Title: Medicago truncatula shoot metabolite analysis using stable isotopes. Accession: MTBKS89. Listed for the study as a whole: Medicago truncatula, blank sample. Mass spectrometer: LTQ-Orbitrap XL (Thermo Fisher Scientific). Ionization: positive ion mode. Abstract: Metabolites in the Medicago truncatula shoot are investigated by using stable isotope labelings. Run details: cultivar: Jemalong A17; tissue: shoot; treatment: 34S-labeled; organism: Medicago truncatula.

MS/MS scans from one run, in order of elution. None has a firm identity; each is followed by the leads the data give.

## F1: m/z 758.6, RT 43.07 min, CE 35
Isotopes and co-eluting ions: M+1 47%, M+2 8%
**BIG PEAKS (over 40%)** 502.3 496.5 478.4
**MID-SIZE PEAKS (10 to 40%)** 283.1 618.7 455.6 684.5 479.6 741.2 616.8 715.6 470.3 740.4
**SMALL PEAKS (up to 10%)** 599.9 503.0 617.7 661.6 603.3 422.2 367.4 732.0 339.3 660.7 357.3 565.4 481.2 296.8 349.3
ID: Tentative composition C42H81NO8P+. This spectrum alone may not be enough to confirm it.

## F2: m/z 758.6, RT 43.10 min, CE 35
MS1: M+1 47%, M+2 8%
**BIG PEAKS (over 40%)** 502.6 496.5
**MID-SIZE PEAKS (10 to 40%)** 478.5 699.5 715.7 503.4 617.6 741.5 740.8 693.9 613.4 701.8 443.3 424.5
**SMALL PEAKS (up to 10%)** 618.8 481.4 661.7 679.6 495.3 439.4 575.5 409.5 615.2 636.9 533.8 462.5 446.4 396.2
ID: Tentative composition C42H81NO8P+. This spectrum alone may not be enough to confirm it.

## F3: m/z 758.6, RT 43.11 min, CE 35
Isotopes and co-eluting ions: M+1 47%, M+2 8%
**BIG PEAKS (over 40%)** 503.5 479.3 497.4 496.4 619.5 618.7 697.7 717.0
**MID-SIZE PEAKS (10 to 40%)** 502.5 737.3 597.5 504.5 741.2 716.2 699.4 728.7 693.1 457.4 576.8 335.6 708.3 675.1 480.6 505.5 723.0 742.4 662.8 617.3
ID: Tentative composition C42H81NO8P+. This spectrum alone may not be enough to confirm it.

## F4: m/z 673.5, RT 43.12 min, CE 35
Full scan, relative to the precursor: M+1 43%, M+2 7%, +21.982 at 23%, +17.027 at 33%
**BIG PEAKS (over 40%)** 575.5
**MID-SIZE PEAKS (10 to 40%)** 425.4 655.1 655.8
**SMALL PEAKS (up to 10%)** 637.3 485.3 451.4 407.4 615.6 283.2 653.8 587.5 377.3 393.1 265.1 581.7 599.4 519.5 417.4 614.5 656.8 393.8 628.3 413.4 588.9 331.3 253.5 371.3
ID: Tentative composition C37H70O8P+. This spectrum alone may not be enough to confirm it.

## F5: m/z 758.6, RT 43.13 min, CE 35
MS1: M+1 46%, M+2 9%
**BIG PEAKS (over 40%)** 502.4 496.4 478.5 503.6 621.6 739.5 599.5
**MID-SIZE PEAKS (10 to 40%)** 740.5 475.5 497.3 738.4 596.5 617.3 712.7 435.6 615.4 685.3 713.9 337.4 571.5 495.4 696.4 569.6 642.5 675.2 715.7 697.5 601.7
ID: Tentative composition C42H81NO8P+. This spectrum alone may not be enough to confirm it.

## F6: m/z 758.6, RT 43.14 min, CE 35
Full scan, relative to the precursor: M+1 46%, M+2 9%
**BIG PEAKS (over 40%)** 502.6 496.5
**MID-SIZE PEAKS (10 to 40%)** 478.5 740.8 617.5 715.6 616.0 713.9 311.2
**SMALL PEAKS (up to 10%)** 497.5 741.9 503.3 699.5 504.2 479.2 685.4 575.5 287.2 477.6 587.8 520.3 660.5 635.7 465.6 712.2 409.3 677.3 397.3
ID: Tentative composition C42H81NO8P+. This spectrum alone may not be enough to confirm it.

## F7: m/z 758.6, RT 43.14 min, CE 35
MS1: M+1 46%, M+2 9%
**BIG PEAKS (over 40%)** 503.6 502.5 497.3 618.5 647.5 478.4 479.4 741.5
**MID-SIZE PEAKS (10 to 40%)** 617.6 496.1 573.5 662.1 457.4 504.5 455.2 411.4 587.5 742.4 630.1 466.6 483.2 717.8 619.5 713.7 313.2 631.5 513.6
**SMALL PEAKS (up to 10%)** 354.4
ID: Tentative composition C42H81NO8P+. This spectrum alone may not be enough to confirm it.

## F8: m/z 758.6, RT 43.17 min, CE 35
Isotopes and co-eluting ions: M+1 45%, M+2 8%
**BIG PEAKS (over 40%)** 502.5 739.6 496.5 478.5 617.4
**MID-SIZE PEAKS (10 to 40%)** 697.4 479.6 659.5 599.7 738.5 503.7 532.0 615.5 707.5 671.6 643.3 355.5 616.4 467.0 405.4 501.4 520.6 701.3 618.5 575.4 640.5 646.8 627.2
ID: Tentative composition C42H81NO8P+. This spectrum alone may not be enough to confirm it.

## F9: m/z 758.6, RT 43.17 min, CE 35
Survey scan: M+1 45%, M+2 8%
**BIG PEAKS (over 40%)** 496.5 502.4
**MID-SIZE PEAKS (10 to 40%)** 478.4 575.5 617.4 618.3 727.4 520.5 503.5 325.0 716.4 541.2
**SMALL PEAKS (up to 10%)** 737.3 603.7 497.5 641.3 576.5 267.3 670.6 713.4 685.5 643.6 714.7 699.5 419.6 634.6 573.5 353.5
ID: Tentative composition C42H81NO8P+. This spectrum alone may not be enough to confirm it. Confidence 0.76.

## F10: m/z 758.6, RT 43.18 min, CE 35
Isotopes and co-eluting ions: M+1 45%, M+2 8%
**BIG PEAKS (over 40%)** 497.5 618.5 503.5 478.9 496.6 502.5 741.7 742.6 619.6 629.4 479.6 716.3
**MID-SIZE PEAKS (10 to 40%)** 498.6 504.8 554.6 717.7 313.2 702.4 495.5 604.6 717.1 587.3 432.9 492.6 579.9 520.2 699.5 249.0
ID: Tentative composition C42H81NO8P+. This spectrum alone may not be enough to confirm it.

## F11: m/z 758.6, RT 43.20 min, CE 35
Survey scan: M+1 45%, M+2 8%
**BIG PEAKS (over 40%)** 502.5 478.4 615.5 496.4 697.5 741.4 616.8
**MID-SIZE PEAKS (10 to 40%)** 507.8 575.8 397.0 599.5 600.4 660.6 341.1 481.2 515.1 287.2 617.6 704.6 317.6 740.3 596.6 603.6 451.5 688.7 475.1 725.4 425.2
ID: Tentative composition C42H81NO8P+. This spectrum alone may not be enough to confirm it.

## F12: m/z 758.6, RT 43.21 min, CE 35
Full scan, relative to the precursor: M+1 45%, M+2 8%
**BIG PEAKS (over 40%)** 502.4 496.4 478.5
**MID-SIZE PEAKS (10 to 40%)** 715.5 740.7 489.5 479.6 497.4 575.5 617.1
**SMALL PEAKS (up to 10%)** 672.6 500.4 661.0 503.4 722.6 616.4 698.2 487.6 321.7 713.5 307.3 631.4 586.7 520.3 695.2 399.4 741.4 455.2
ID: Tentative composition C42H81NO8P+. This spectrum alone may not be enough to confirm it.

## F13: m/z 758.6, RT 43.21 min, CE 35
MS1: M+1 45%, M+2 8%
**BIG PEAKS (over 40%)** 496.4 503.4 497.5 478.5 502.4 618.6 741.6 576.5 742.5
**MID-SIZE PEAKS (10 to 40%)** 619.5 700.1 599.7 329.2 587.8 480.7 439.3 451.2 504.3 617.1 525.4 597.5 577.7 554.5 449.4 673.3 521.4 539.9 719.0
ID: Tentative composition C42H81NO8P+. This spectrum alone may not be enough to confirm it.

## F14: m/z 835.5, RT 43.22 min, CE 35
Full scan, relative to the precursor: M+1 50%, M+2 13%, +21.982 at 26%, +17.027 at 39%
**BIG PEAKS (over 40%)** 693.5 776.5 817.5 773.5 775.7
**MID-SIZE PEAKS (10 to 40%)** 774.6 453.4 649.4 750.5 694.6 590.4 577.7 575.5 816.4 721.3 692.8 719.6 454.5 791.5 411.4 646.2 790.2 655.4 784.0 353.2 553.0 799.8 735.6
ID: Tentative composition C48H76NaO10+. This spectrum alone may not be enough to confirm it.

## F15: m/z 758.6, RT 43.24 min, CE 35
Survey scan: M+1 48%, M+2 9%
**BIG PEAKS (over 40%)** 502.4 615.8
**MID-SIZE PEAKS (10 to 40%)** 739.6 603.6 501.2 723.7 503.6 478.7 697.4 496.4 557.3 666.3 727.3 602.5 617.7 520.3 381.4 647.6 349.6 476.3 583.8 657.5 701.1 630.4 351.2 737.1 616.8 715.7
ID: Tentative composition C42H81NO8P+. This spectrum alone may not be enough to confirm it.

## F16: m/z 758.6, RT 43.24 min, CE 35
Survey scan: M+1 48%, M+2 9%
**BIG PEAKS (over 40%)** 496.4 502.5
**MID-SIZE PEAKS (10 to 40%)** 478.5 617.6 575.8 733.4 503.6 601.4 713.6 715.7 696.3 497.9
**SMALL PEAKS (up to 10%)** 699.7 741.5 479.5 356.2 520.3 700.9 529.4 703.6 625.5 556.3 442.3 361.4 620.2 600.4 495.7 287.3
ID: Tentative composition C42H81NO8P+. This spectrum alone may not be enough to confirm it. Confidence 0.76.

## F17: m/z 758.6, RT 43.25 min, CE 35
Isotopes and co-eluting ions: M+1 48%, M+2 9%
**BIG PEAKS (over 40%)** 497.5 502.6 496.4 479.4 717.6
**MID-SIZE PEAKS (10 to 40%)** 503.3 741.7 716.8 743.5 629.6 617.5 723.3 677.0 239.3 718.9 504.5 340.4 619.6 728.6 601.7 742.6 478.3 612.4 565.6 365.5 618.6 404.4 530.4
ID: Tentative composition C42H81NO8P+. This spectrum alone may not be enough to confirm it.

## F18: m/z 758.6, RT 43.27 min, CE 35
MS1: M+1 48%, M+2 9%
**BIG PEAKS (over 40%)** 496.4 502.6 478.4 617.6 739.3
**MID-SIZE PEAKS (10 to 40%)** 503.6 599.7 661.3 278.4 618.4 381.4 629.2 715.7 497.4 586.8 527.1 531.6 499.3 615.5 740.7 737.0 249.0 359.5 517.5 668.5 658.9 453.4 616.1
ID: Tentative composition C42H81NO8P+. This spectrum alone may not be enough to confirm it.

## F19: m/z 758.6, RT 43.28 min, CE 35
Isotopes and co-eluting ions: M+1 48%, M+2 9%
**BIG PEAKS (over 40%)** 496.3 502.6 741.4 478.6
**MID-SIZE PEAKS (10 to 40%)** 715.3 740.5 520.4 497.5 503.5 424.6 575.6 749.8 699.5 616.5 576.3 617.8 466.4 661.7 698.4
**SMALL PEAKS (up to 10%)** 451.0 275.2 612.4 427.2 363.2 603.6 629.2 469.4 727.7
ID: Tentative composition C42H81NO8P+. This spectrum alone may not be enough to confirm it.
